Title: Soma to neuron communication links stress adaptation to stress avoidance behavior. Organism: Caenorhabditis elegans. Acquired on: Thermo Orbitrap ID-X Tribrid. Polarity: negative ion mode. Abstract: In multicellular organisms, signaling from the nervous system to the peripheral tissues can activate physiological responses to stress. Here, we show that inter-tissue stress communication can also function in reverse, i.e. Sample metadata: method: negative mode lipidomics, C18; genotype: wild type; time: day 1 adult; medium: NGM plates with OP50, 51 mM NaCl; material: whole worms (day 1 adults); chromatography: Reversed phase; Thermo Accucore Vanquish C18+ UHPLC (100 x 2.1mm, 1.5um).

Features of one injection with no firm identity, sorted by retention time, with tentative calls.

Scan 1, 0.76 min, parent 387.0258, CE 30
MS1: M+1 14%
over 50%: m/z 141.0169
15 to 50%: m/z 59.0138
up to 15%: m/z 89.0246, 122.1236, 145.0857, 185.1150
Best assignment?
Reads as salt cluster ion (C10H15O10Na4-). (p = 0.85)

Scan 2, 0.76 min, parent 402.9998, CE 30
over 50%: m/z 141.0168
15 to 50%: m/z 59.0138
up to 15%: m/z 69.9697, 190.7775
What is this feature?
Reads as salt cluster ion (C8H15O12PNa3-). This scan alone may not settle the call. (p = 0.95) The spectrum may be mixed.

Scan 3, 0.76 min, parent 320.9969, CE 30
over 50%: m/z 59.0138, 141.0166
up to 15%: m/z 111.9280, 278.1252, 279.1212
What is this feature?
Reads as salt cluster ion (C6H12O10PNa2-). (p = 0.96) The spectrum may be mixed.
